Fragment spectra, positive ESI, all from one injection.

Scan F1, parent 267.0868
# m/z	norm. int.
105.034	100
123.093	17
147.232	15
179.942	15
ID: Best ion formula, uncertain: C13H15O6+. Estimated probability 0.61. Elutes at 4.9 min. Energy setting: 30.
Assigned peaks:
  105.034 C7H5O+

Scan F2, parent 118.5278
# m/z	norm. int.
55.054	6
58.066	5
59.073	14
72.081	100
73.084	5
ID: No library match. No confident formula. The spectrum may be mixed. Elutes at 4.9 min. Energy setting: 30.

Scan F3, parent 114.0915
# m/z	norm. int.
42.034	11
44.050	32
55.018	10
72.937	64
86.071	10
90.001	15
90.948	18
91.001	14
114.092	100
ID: Best ion formula, uncertain: C6H12NO+. The spectrum may be mixed. Elutes at 4.9 min. Energy setting: 30.

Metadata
Sample origin: Thermus thermophilus
Instrument: Thermo Orbitrap Exploris 120
Study design: Psychrophilic and thermophilic bacterial isolates from raw cow milk were re-inoculated into sterilized milk to profile their metabolites. The study asks how the two groups differ in metabolic signatures relevant to milk spoilage and safety. Each isolate has one run per ion mode.
Treatment: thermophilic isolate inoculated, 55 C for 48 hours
Strain: isolate AR1
Method: positive ion mode
Material: sterilized milk culture
Group: thermophile
Study: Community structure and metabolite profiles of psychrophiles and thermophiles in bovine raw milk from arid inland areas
